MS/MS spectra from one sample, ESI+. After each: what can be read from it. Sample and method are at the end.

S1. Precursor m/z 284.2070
57.0708 (20.1) (C4H9+), 69.0707 (19.2) (C5H9+), 71.0862 (17.6) (C5H11+), 74.0972 (74.9), 81.0706 (12.4) (C6H9+), 83.0863 (14.6) (C6H11+), 89.0604 (100.0) (C4H9O2+), 95.0859 (15.4) (C7H11+), 98.9847 (37.3), 133.0862 (60.2), 204.9687 (41.1), 205.9275 (21.5), 239.1492 (11.7) (C10H23O6+ loss of C2H7N), 282.2209 (34.2)
Best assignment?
Ion formula probably C12H30NO6+. Estimated probability 0.51. Elutes at 5.8 min.

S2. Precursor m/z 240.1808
57.0708 (11.3) (C4H9+), 74.0972 (9.9), 81.0705 (8.2) (C6H9+), 89.0604 (100.0) (C4H9O2+), 95.0860 (8.0) (C7H11+), 107.0707 (8.2) (C4H11O3+), 124.9376 (19.2), 133.0863 (28.9), 148.9771 (12.2), 176.9595 (10.8), 195.1227 (17.4) (C8H19O5+ loss of C2H7N), 197.1285 (11.2), 199.0106 (9.2), 225.0421 (12.5)
Best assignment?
C10H26NO5+; most likely C10H22O5 as [M+NH4]+. No structure assigned. This scan alone may not settle the call. Estimated probability 0.71. Elutes at 5.9 min.

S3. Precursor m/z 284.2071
57.0708 (24.0) (C4H9+), 71.0863 (15.9) (C5H11+), 74.0972 (64.6), 81.0706 (14.0) (C6H9+), 83.0861 (18.5) (C6H11+), 89.0604 (100.0) (C4H9O2+), 95.0860 (23.4) (C7H11+), 98.9847 (58.8), 132.1024 (25.7), 133.0863 (47.6), 187.9167 (18.8), 204.9684 (42.6), 205.9275 (29.3), 282.2210 (34.0)
Best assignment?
Ion formula probably C12H30NO6+. Estimated probability 0.51. Elutes at 5.9 min.

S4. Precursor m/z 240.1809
57.0708 (16.0) (C4H9+), 72.0815 (11.0), 74.0972 (13.7), 81.0705 (12.7) (C6H9+), 89.0603 (100.0) (C4H9O2+), 95.0862 (16.1) (C7H11+), 101.0602 (9.0) (C5H9O2+), 124.9377 (23.5), 133.0862 (38.5), 148.9769 (15.5), 176.9594 (17.9), 195.1235 (23.7) (C8H19O5+ loss of C2H7N), 197.1288 (11.0), 199.0101 (12.7)
Identity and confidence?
C10H26NO5+; most likely C10H22O5 as [M+NH4]+. No structure assigned. This scan alone may not settle the call. Estimated probability 0.72. Elutes at 6.0 min.

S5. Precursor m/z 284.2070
57.0709 (19.2) (C4H9+), 69.0707 (16.5) (C5H9+), 74.0972 (68.4), 83.0863 (16.0) (C6H11+), 89.0603 (100.0) (C4H9O2+), 95.0861 (18.4) (C7H11+), 98.9848 (31.1), 132.1020 (28.3), 133.0862 (51.1), 199.0108 (13.0), 204.9680 (20.5), 205.9271 (13.6), 239.1494 (12.8) (C10H23O6+ loss of C2H7N), 282.2216 (30.0)
Annotation?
Ion formula probably C12H30NO6+. Estimated probability 0.51. Elutes at 6.0 min.

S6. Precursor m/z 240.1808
57.0708 (11.1) (C4H9+), 71.0865 (8.7) (C5H11+), 74.0973 (10.1) (C4H12N+), 83.0862 (8.3) (C6H11+), 89.0604 (100.0) (C4H9O2+), 95.0860 (8.8) (C7H11+), 109.1016 (8.1) (C8H13+), 124.9377 (9.3), 133.0862 (34.9), 148.9770 (20.0), 176.9597 (19.3), 195.1234 (25.0) (C8H19O5+ loss of C2H7N), 197.1283 (9.5), 225.0433 (9.9)
What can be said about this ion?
Ion formula probably C10H26NO5+. Estimated probability 0.58. Elutes at 6.1 min.

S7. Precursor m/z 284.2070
57.0707 (18.1) (C4H9+), 69.0706 (16.5) (C5H9+), 71.0863 (10.6) (C5H11+), 74.0971 (62.1), 81.0705 (5.5) (C6H9+), 83.0861 (10.1) (C6H11+), 89.0603 (100.0) (C4H9O2+), 95.0860 (10.3) (C7H11+), 97.1014 (9.7) (C7H13+), 109.1011 (8.2) (C8H13+), 132.1019 (36.3), 133.0862 (58.7), 239.1486 (12.6) (C10H23O6+ loss of C2H7N), 282.2211 (22.1)
Which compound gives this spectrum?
Ion formula probably C12H30NO6+. Estimated probability 0.51. Elutes at 6.1 min.

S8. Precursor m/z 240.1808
57.0707 (12.1) (C4H9+), 69.0706 (10.2) (C5H9+), 71.0863 (8.2) (C5H11+), 74.0972 (12.7), 89.0604 (100.0) (C4H9O2+), 95.0860 (11.2) (C7H11+), 101.0603 (9.1) (C5H9O2+), 107.0707 (10.3) (C4H11O3+), 133.0861 (30.4), 148.9770 (16.7), 176.9592 (14.4), 195.1233 (18.5) (C8H19O5+ loss of C2H7N), 197.1283 (9.0), 225.0431 (7.2)
Best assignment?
C10H26NO5+; most likely C10H22O5 as [M+NH4]+. No structure assigned. Estimated probability 0.77. Elutes at 6.1 min.
Structure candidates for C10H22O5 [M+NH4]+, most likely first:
CC(C)(C)OOCCOCCOCCO (in silico) (11%)
none of these (89%)

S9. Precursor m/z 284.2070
57.0708 (14.1) (C4H9+), 69.0707 (14.1) (C5H9+), 71.0862 (9.4) (C5H11+), 74.0972 (56.5), 81.0706 (4.9) (C6H9+), 83.0860 (11.3) (C6H11+), 89.0604 (100.0) (C4H9O2+), 90.0635 (5.2), 95.0862 (15.5) (C7H11+), 97.1018 (11.8) (C7H13+), 109.1016 (4.8) (C8H13+), 132.1020 (37.5), 133.0861 (48.7), 282.2216 (28.4)
What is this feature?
Ion formula probably C12H30NO6+. Estimated probability 0.51. Elutes at 6.2 min.

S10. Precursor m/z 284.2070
57.0707 (9.5) (C4H9+), 67.0549 (4.2) (C5H7+), 69.0706 (13.3) (C5H9+), 71.0863 (5.2) (C5H11+), 74.0972 (43.0), 81.0706 (9.2) (C6H9+), 83.0860 (11.6) (C6H11+), 89.0603 (100.0) (C4H9O2+), 95.0861 (8.3) (C7H11+), 97.1015 (4.0) (C7H13+), 133.0862 (51.9), 239.1482 (10.7), 282.2217 (29.6)
Annotation?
Ion formula probably C12H30NO6+. Estimated probability 0.51. Elutes at 6.3 min.

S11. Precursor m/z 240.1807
57.0708 (8.4) (C4H9+), 71.0864 (5.6) (C5H11+), 74.0972 (7.2), 89.0603 (100.0) (C4H9O2+), 90.0639 (6.1), 95.0861 (7.0) (C7H11+), 107.0709 (7.7) (C4H11O3+), 133.0861 (33.4), 146.9610 (6.0), 148.9771 (14.0), 151.0964 (5.5) (C6H15O4+ loss of C4H11NO), 176.9599 (15.7), 195.1237 (22.0) (C8H19O5+ loss of C2H7N), 197.1286 (8.2)
Best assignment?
C10H26NO5+; most likely C10H22O5 as [M+NH4]+. No structure assigned. This scan alone may not settle the call. Estimated probability 0.73. Elutes at 6.3 min.

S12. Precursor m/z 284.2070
57.0707 (4.3) (C4H9+), 69.0707 (12.3) (C5H9+), 74.0972 (39.5), 81.0706 (6.3) (C6H9+), 83.0861 (8.6) (C6H11+), 89.0603 (100.0) (C4H9O2+), 95.0859 (6.2) (C7H11+), 97.1015 (8.9) (C7H13+), 133.0861 (44.9), 177.1120 (6.7), 239.1487 (7.7) (C10H23O6+ loss of C2H7N), 282.2222 (18.1)
Identity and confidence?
Ion formula probably C12H30NO6+. Estimated probability 0.51. Elutes at 6.4 min.

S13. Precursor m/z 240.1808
57.0708 (7.0) (C4H9+), 71.0863 (4.8) (C5H11+), 72.0815 (5.4), 89.0604 (100.0) (C4H9O2+), 95.0861 (5.6) (C7H11+), 101.0601 (4.6) (C5H9O2+), 107.0707 (8.7) (C4H11O3+ from *OCCOCCO), 133.0862 (32.7), 148.9772 (13.1), 176.9598 (10.7), 195.1228 (19.2) (C8H19O5+ loss of C2H7N), 197.1287 (6.7), 200.2011 (5.3), 225.0430 (6.0)
Which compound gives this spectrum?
Likely 3,6,9,12-Tetraoxatetradecan-1-ol, CCOCCOCCOCCOCCO (C10H22O5, [M+NH4]+). Class: Organooxygen compounds. This scan alone may not settle the call. Estimated probability 0.72. Elutes at 6.4 min.
Structure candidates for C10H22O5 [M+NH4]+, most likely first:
3,6,9,12-Tetraoxatetradecan-1-ol, CCOCCOCCOCCOCCO (72%)
none of these (28%)

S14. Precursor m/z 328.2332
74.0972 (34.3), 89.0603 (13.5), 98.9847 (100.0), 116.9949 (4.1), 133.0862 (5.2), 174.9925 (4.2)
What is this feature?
Ion formula probably C14H34NO7+. Some main peaks are unassigned, so the spectrum may be mixed. Elutes at 6.5 min.

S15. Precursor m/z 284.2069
57.0707 (5.4) (C4H9+), 69.0706 (8.5) (C5H9+), 74.0972 (44.8), 83.0859 (6.4) (C6H11+), 89.0604 (100.0) (C4H9O2+), 90.0636 (5.2), 95.0859 (7.9) (C7H11+), 97.1015 (6.4) (C7H13+), 107.0705 (5.5) (C4H11O3+), 109.1016 (5.7) (C8H13+), 133.0861 (51.1), 177.1122 (6.3), 239.1486 (11.1) (C10H23O6+ loss of C2H7N), 282.2214 (18.0)
What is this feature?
Ion formula probably C12H30NO6+. Estimated probability 0.51. Elutes at 6.5 min.

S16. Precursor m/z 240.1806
57.0707 (5.8) (C4H9+), 69.0708 (4.7) (C5H9+), 71.0863 (5.6) (C5H11+), 72.0816 (5.6), 74.0975 (8.2), 89.0604 (100.0) (C4H9O2+), 107.0708 (11.5) (C4H11O3+), 133.0860 (35.1), 148.9768 (11.1), 151.0965 (5.3) (C6H15O4+ loss of C4H11NO), 176.9595 (14.0), 177.1124 (4.7) (C8H17O4+ loss of C2H9NO), 195.1228 (23.5) (C8H19O5+ loss of C2H7N), 197.1282 (8.4)
Annotation?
Tentatively 3,6,9,12-Tetraoxatetradecan-1-ol, CCOCCOCCOCCOCCO (C10H22O5, [M+NH4]+). Class: Organooxygen compounds. Estimated probability 0.54. Elutes at 6.5 min.
Structure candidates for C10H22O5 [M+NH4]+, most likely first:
3,6,9,12-Tetraoxatetradecan-1-ol, CCOCCOCCOCCOCCO (54%)
none of these (46%)

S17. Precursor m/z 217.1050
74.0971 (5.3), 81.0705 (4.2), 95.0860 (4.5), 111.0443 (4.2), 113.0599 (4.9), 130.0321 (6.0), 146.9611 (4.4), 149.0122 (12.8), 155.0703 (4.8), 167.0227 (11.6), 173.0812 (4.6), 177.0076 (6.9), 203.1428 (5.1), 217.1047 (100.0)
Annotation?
Fragments with one fitting formula: 81.0705 C6H9+, 74.0971 C4H12N+. No formula scored well. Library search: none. Elutes at 6.6 min.

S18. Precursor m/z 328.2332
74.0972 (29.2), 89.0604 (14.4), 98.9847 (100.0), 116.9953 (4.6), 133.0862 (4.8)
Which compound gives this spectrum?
Ion formula probably C14H34NO7+. Some main peaks are unassigned, so the spectrum may be mixed. Elutes at 6.6 min.

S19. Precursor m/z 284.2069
57.0707 (7.5) (C4H9+), 69.0706 (7.1) (C5H9+), 71.0863 (6.9) (C5H11+), 74.0972 (36.5), 81.0706 (6.5) (C6H9+), 83.0863 (6.2) (C6H11+), 89.0603 (100.0) (C4H9O2+), 95.0861 (6.7) (C7H11+), 97.1018 (4.9) (C7H13+), 107.0708 (5.3) (C4H11O3+), 109.1020 (4.6) (C8H13+), 133.0861 (48.4), 239.1480 (7.0), 282.2209 (15.1)
Annotation?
Ion formula probably C12H30NO6+. Estimated probability 0.51. Elutes at 6.6 min.

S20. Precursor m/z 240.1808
57.0708 (6.0) (C4H9+), 72.0815 (5.1), 74.0973 (7.2), 89.0603 (100.0) (C4H9O2+), 90.0636 (4.5), 95.0860 (4.2) (C7H11+), 107.0710 (7.8) (C4H11O3+), 133.0862 (33.3), 146.9613 (4.0), 148.9771 (10.4), 176.9594 (7.3), 195.1231 (20.7) (C8H19O5+ loss of C2H7N), 197.1281 (6.7)
What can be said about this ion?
Tentatively 3,6,9,12-Tetraoxatetradecan-1-ol, CCOCCOCCOCCOCCO (C10H22O5, [M+NH4]+). Estimated probability 0.55. Elutes at 6.6 min.
Structure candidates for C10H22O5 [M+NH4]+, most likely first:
3,6,9,12-Tetraoxatetradecan-1-ol, CCOCCOCCOCCOCCO (55%)
none of these (45%)

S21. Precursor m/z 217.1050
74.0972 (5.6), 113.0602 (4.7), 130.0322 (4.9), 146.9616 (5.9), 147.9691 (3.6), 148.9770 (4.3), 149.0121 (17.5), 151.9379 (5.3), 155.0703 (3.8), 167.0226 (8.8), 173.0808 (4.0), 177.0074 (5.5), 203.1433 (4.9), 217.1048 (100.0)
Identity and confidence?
Fragments with one fitting formula: 74.0972 C4H12N+. No formula scored well. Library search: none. Elutes at 6.7 min.

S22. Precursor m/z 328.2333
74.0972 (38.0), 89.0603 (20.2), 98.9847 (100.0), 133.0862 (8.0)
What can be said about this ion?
Ion formula probably C14H34NO7+. Some main peaks are unassigned, so the spectrum may be mixed. Elutes at 6.7 min.

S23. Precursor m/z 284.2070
57.0708 (7.2) (C4H9+), 71.0863 (5.9) (C5H11+), 74.0972 (36.8), 83.0862 (6.2) (C6H11+), 89.0604 (100.0) (C4H9O2+), 90.0635 (5.8), 95.0861 (5.1) (C7H11+), 97.1017 (5.6) (C7H13+), 107.0708 (4.8) (C4H11O3+), 133.0862 (53.2), 151.0964 (4.3) (C6H15O4+), 177.1124 (4.9), 239.1490 (9.7) (C10H23O6+ loss of C2H7N), 282.2212 (13.3)
Annotation?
Ion formula probably C12H30NO6+. Estimated probability 0.51. Elutes at 6.7 min.

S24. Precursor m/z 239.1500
57.0707 (4.5) (C4H9+), 74.0971 (4.3), 89.0603 (100.0) (C4H9O2+), 90.0636 (4.4), 95.0860 (5.2) (C7H11+), 107.0707 (9.0) (C4H11O3+), 133.0861 (43.0), 148.9769 (4.7), 151.0968 (5.4) (C6H15O4+ loss of C4H8O2), 176.9597 (11.1), 177.1125 (6.2) (C8H17O4+ loss of C2H6O2), 195.1230 (39.4) (C8H19O5+ loss of C2H4O), 196.1257 (4.6), 197.1285 (6.9)
What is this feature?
C10H23O6+; most likely C10H22O6 as [M+H]+. No structure assigned. Estimated probability 0.85. Elutes at 6.7 min.
Structure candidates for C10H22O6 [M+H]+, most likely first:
pentaethylene glycol, OCCOCCOCCOCCOCCO (41%)
none of these (59%)

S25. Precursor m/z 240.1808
57.0708 (5.2) (C4H9+), 74.0972 (4.2), 89.0603 (100.0) (C4H9O2+), 90.0636 (4.6), 107.0704 (8.2) (C4H11O3+), 133.0860 (31.8), 148.9774 (8.4), 176.9595 (8.9), 195.1229 (19.0) (C8H19O5+ loss of C2H7N), 197.1288 (6.0)
Which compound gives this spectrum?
Tentatively 3,6,9,12-Tetraoxatetradecan-1-ol, CCOCCOCCOCCOCCO (C10H22O5, [M+NH4]+). Class: Organooxygen compounds. Estimated probability 0.56. Elutes at 6.7 min.
Structure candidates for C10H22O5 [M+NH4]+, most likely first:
3,6,9,12-Tetraoxatetradecan-1-ol, CCOCCOCCOCCOCCO (56%)
none of these (44%)

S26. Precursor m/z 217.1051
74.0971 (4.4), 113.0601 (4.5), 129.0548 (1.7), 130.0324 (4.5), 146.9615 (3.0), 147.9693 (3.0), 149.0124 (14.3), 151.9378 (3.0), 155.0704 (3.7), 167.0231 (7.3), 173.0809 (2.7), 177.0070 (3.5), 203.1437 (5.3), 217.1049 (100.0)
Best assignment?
Fragments with one fitting formula: 74.0971 C4H12N+. No formula scored well. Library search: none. Elutes at 6.8 min.

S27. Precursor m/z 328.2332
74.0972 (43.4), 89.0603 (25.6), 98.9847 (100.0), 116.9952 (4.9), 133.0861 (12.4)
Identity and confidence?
Ion formula probably C14H34NO7+. Some main peaks are unassigned, so the spectrum may be mixed. Elutes at 6.8 min.

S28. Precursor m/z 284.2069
74.0972 (37.7), 89.0604 (100.0) (C4H9O2+), 90.0636 (4.4), 107.0708 (5.8) (C4H11O3+), 133.0861 (49.1), 151.0967 (4.6) (C6H15O4+), 177.1124 (5.3), 239.1491 (10.3) (C10H23O6+ loss of C2H7N), 282.2213 (9.4)
What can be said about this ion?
Ion formula probably C12H30NO6+. Estimated probability 0.51. Elutes at 6.8 min.

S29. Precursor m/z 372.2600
57.0708 (20.9) (C4H9+), 71.0863 (28.2) (C5H11+), 74.0972 (8.4), 89.0605 (18.9) (C4H9O2+), 91.0578 (6.7), 101.0602 (48.8) (C5H9O2+), 111.0445 (41.9) (C6H7O2+), 129.0549 (100.0) (C6H9O3+), 130.0583 (7.6), 133.0860 (12.8), 147.0653 (95.9) (C6H11O4+), 148.0688 (7.1), 370.2430 (4.3)
What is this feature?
Ion formula probably C16H38NO8+. This spectrum alone may not be enough to confirm it. Estimated probability 0.59. Elutes at 6.8 min.
Structure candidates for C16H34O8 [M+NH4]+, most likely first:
CCOCCOCCOCCOCCOCCOCCOCCO (38%)
none of these (62%)

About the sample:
Organism or sample type: Theonella swinhoei
Acquired on: Q Exactive
Strain: yellow chemotype
Title: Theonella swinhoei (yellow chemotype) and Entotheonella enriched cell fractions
